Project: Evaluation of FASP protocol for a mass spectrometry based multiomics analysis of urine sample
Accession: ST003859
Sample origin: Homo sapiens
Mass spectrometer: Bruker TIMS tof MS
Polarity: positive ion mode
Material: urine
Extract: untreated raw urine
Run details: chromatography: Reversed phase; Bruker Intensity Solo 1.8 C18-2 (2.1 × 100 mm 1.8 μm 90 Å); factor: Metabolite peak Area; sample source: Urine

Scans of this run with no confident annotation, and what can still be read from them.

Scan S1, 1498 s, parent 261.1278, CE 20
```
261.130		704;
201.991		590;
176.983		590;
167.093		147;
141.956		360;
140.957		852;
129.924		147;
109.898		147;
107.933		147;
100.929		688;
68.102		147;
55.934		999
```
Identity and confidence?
Composition C10H22NaO6+; not identified further. Another ion of the same compound would help confirm this. Much of the strong signal is not assigned to this ion.

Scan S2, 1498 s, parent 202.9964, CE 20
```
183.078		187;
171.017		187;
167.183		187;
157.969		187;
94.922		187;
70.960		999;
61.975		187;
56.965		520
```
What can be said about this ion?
Likely inorganic or metal-containing ion. Estimated probability 0.65.

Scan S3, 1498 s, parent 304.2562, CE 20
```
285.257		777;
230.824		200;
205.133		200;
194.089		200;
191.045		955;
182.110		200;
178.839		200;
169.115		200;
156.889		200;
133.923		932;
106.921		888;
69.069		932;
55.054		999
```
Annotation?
Tentative composition C18H35NNaO+. Another ion of the same compound would help confirm this. Much of the strong signal is not assigned to this ion.

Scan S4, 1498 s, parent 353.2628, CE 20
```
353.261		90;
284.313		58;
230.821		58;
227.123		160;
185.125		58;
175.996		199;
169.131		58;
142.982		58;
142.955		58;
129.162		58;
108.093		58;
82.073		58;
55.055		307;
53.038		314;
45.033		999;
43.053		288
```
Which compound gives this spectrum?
Small ions: 129.162 C9H21+, 55.055 C4H7+, 45.033 C2H5O+, 43.053 C3H7+. Candidate ion formulas, none certain: C16H37N2O6+, score 0.08. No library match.

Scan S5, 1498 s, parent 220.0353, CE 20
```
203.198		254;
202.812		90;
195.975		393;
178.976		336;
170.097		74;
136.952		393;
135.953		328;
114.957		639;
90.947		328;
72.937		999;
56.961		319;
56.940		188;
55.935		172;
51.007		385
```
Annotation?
Likely inorganic or metal-containing ion. Estimated probability 0.65.

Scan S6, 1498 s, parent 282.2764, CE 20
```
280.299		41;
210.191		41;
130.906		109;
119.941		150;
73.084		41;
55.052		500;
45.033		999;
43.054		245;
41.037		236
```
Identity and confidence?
Tentative composition C18H36NO+. This scan alone may not settle the call. Estimated probability 0.88.
Peak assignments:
- 41.037: C3H5+
- 43.054: C3H7+
- 45.033: C2H5O+
- 55.052: C4H7+

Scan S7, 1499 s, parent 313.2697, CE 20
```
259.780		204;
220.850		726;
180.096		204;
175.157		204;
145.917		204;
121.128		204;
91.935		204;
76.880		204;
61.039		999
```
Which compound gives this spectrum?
Tentative composition C19H37O3+. This scan alone may not settle the call. Much of the strong signal is not assigned to this ion.

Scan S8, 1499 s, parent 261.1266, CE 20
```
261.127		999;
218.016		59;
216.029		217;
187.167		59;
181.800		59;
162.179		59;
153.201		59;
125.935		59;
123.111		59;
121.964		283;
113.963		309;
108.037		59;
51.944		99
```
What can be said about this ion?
Tentative composition C10H22NaO6+. Another ion of the same compound would help confirm this.

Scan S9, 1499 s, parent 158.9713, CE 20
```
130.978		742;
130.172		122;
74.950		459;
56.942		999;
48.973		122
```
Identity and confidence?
Likely inorganic or metal-containing ion. Estimated probability 0.65.

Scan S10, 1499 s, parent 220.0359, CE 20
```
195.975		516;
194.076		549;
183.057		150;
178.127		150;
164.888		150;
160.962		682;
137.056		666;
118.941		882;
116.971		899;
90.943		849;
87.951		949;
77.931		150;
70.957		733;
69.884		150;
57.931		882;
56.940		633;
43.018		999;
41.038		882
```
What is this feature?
Likely inorganic or metal-containing ion. Estimated probability 0.65. The spectrum may be mixed.

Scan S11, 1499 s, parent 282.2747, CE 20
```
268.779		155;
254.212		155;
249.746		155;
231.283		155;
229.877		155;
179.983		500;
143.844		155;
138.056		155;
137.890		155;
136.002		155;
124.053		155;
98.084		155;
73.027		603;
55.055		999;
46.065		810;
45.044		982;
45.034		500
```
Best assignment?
Tentative composition C18H36NO+. This scan alone may not settle the call. Much of the strong signal is not assigned to this ion.

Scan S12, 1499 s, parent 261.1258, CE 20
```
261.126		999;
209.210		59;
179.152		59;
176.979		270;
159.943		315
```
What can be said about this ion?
Tentative composition C10H22NaO6+. Another ion of the same compound would help confirm this.

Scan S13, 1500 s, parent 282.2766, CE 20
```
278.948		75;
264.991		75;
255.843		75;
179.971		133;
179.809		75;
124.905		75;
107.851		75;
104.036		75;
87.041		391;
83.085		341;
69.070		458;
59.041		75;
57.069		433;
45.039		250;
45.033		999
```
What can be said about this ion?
Tentative composition C18H36NO+. Estimated probability 0.89.
Peak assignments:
- 45.033: C2H5O+
- 57.069: C4H9+
- 69.070: C5H9+
- 83.085: C6H11+

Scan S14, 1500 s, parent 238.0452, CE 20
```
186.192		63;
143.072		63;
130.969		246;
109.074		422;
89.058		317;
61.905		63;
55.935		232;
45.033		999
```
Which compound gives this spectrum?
Small ions: 89.058 C4H9O2+, 45.033 C2H5O+. Formula: undetermined. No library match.

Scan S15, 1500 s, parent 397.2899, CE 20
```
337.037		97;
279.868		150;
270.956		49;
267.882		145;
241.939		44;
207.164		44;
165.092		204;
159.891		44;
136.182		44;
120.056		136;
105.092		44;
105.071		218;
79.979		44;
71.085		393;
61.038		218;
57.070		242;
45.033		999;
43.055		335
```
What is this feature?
Small ions: 71.085 C5H11+, 57.070 C4H9+, 45.033 C2H5O+, 43.055 C3H7+. Formula: undetermined. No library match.
